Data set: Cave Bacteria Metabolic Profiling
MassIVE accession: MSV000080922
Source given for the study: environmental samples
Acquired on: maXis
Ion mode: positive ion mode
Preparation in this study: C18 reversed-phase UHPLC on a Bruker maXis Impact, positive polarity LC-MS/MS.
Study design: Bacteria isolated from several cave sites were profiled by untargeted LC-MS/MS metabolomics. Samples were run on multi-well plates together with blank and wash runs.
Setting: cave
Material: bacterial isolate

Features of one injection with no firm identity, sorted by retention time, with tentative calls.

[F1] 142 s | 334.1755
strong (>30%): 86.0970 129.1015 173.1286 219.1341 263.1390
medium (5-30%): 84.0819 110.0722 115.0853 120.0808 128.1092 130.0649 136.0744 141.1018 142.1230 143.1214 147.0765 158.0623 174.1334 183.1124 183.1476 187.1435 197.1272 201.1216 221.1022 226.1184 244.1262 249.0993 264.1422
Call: Main product ions: 263.1390 C14H19N2O3+, 219.1341 C9H19N2O4+. [M+H]+ of C17H23N3O4; a weak lead is Ala-Pro-Phe, CC(N)C(=O)N1CCCC1C(=O)NC(Cc1ccccc1)C(=O)O or something close to it. Confidence 0.57.
Chance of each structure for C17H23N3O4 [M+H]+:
Ala-Pro-Phe, CC(N)C(=O)N1CCCC1C(=O)NC(Cc1ccccc1)C(=O)O 0.57
other 0.43

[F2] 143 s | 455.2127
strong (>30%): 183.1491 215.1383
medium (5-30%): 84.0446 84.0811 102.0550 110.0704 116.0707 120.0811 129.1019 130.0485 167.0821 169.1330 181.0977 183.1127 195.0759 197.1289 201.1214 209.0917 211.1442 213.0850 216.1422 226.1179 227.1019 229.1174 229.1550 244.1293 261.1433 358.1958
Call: Fragments: 215.1383 C10H19N2O3+, 183.1491 C10H19N2O+, 181.0977 C9H13N2O2+, 129.1019 C6H13N2O+. C20H31N4O8+; most likely C20H30N4O8 as [M+H]+. No structure assigned. Confidence 0.89.
Chance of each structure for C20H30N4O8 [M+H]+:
CC(C)C(NC(=O)C1CCCN1C(=O)C(CCC(=O)O)NC(=O)C1CCC(=O)N1)C(=O)O (in silico) 0.16
other 0.84

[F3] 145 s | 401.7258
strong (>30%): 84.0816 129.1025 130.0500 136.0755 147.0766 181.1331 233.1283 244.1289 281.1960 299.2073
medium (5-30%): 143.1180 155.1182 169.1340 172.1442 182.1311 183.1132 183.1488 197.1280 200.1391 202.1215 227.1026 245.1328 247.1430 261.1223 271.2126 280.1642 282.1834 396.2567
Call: Fragments with one fitting formula: 84.0816 C5H10N+. Commonly read as 84.0816 (lysine or pipecolate immonium), though other structures fit. No confident formula. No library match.

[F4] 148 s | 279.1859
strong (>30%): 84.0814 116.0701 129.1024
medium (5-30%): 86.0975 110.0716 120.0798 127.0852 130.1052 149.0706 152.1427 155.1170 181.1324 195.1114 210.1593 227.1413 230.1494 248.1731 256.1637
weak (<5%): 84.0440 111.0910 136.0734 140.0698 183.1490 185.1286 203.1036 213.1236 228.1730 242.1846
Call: Fragments with one fitting formula: 116.0701 C5H10NO2+, 86.0975 C5H12N+, 84.0814 C5H10N+. Commonly read as 84.0814 (lysine or pipecolate immonium), though other structures fit. No confident formula. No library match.

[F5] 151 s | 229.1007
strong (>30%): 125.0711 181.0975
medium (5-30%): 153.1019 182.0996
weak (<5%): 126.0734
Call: Mass differences fit CH4S to 181.0975. Fragments: 181.0975 C9H13N2O2+, 153.1019 C8H13N2O+, 125.0711 C6H9N2O+. [M+H]+ of C10H16N2O2S; a weak lead is cyclo(methionylpropyl), CSCCC1NC(=O)C2CCCN2C1=O or something close to it. Confidence 0.60.
Chance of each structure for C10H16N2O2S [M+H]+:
cyclo(methionylpropyl), CSCCC1NC(=O)C2CCCN2C1=O 0.60
other 0.40

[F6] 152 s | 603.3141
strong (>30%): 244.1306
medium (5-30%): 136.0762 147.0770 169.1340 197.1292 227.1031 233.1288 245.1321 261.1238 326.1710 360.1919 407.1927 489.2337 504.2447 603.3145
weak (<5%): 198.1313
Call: Assigned ions: 197.1292 C10H17N2O2+, 169.1340 C9H17N2O+. [M+H]+ of C29H42N6O8; probably CC(C)C(N)C(=O)N1CCCC1C(=O)NC(Cc1ccc(O)cc1)C(=O)N1CCCC1C(=O)NC(CCC(N)=O)C(=O)O or a near isomer. Class: Polypeptides. Confidence 0.77.
Chance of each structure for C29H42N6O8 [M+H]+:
CC(C)C(N)C(=O)N1CCCC1C(=O)NC(Cc1ccc(O)cc1)C(=O)N1CCCC1C(=O)NC(CCC(N)=O)C(=O)O 0.77
other 0.23

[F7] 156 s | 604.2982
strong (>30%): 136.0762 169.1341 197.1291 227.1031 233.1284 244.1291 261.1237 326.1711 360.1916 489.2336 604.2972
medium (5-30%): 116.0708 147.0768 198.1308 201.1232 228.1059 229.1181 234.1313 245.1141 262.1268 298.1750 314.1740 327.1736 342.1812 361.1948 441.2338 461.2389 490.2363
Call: Fragment formulas: 261.1237 C14H17N2O3+, 227.1031 C10H15N2O4+. [M+H]+ of C29H41N5O9; probably beta-casochemotide-1, CC(C)C(NC(=O)C1CCCN1C(=O)C(N)Cc1ccc(O)cc1)C(=O)NC(CCC(=O)O)C(=O)N1CCCC1C(=O)O or a near isomer. Class: Polypeptides. Confidence 0.74.
Chance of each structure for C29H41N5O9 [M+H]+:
beta-casochemotide-1, CC(C)C(NC(=O)C1CCCN1C(=O)C(N)Cc1ccc(O)cc1)C(=O)NC(CCC(=O)O)C(=O)N1CCCC1C(=O)O 0.74
other 0.26

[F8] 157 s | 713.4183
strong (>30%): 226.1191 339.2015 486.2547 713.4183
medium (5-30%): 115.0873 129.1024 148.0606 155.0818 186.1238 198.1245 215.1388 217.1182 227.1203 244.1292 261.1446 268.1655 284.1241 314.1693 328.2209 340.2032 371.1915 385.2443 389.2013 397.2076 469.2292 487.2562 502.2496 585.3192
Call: Fragments: 502.2496 C21H36N5O9+, 226.1191 C10H16N3O3+, 198.1245 C9H16N3O2+. Best ion formula, uncertain: C32H57N8O10+. Confidence 0.66.

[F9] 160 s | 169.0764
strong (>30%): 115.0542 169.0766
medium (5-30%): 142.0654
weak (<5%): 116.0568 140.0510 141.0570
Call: Mass differences fit HCN to 142.0654. Main product ions: 142.0654 C10H8N+, 140.0510 C10H6N+, 115.0542 C9H7+. Tentatively Norharman, c1ccc2c(c1)[nH]c1cnccc12 (C11H8N2, [M+H]+). Class: Indoles and derivatives. Confidence 0.59.
Chance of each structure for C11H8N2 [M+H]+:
Norharman, c1ccc2c(c1)[nH]c1cnccc12 0.59
5-Carboline, c1ccc2c(c1)[nH]c1ccncc12 0.05
other 0.36

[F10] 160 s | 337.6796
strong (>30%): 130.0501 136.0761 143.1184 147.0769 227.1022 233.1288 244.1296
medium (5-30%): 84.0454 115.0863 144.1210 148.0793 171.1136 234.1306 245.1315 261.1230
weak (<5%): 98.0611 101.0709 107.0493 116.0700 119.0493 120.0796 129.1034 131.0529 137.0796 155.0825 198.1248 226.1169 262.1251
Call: Fragments with one fitting formula: 115.0863 C5H11N2O+, 84.0454 C4H6NO+. No confident formula. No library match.

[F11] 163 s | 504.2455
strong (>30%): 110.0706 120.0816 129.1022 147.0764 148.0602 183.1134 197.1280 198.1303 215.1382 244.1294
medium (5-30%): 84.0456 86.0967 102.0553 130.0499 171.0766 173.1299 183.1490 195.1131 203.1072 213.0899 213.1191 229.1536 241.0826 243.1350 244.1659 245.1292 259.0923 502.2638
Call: Fragments with one fitting formula: 102.0553 C4H8NO2+, 86.0967 C5H12N+, 84.0456 C4H6NO+. Commonly read as 86.0967 (leucine or isoleucine immonium), 84.0456 (glutamate or glutamine fragment), though other structures fit. No confident formula. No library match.

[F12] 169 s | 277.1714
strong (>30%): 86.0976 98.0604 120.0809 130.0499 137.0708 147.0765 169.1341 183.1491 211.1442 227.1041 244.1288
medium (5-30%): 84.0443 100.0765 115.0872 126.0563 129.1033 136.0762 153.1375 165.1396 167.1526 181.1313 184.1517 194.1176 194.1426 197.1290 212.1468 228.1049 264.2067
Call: Fragments with one fitting formula: 165.1396 C10H17N2+, 115.0872 C5H11N2O+, 86.0976 C5H12N+. Commonly read as 86.0976 (leucine or isoleucine immonium), though other structures fit. No confident formula. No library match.

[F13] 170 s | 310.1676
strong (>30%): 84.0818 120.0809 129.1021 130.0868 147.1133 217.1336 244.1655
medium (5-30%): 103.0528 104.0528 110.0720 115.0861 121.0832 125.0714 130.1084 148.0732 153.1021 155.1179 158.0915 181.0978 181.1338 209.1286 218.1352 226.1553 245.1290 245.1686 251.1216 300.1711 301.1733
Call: Fragments with one fitting formula: 115.0861 C5H11N2O+, 84.0818 C5H10N+. Commonly read as 84.0818 (lysine or pipecolate immonium), though other structures fit. No confident formula. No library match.

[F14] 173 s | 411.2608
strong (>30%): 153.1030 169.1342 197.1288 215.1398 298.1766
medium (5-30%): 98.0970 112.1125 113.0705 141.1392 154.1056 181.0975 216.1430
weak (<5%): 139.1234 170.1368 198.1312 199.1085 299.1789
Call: Fragment formulas: 215.1398 C10H19N2O3+, 153.1030 C8H13N2O+. C20H35N4O5+; most likely C20H34N4O5 as [M+H]+. No structure assigned. Confidence 0.87.

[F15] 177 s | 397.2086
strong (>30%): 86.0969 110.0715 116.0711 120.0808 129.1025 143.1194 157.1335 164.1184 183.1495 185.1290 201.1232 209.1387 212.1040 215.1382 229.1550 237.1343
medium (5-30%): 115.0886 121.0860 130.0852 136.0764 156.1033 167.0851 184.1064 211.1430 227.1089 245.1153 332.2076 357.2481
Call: C18H29N4O6+; most likely C18H28N4O6 as [M+H]+. No structure assigned. A better scan would help confirm this. Confidence 0.81.

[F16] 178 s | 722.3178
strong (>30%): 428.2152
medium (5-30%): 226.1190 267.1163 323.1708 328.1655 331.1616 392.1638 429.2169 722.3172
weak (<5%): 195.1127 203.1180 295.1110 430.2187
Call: C32H48N7O10S+; most likely C32H47N7O10S as [M+H]+. No structure assigned. Confidence 0.81.
Chance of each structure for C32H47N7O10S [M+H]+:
CS(=O)CCC(N)C(=O)NC(Cc1ccccc1)C(=O)N1CCCC1C(=O)N1CCCC1C(=O)NC(CCC(N)=O)C(=O)NC(CO)C(=O)O (in silico) 0.20
other 0.80

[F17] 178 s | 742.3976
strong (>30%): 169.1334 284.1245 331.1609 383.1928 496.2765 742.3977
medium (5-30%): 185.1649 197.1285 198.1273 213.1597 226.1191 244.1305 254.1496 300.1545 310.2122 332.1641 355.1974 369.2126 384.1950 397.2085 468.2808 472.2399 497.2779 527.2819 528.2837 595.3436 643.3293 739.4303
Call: Main product ions: 226.1191 C10H16N3O3+, 197.1285 C10H17N2O2+, 169.1334 C9H17N2O+. [M+H]+ of C33H55N7O12; a weak lead is CCC(C)C(NC(=O)C(CCC(=O)O)NC(=O)CNC(=O)C1CCCN1C(=O)C(N)C(C)C)C(=O)NC(C(=O)NC(CCC(=O)O)C(=O)O)C(C)C or something close to it. Confidence 0.51.
Chance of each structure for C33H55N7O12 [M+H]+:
CCC(C)C(NC(=O)C(CCC(=O)O)NC(=O)CNC(=O)C1CCCN1C(=O)C(N)C(C)C)C(=O)NC(C(=O)NC(CCC(=O)O)C(=O)O)C(C)C 0.29
other 0.71

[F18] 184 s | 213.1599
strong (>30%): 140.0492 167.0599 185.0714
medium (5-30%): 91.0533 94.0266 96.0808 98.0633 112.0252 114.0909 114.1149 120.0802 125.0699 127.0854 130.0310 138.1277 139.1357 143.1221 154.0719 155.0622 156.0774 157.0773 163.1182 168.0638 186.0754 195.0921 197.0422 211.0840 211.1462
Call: Mass differences fit C2H5NO2 to 138.1277. Ion formula C11H21N2O2+; adduct and structure open. A better scan would help confirm this. Some main peaks are unassigned, so the spectrum may be mixed.

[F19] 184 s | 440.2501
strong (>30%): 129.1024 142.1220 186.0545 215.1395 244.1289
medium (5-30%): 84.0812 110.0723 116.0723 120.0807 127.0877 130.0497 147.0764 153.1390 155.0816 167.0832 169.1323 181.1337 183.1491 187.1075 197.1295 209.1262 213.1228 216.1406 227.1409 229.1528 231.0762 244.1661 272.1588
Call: C20H34N5O6+; most likely C20H33N5O6 as [M+H]+. No structure assigned. A better scan would help confirm this. Confidence 0.72.
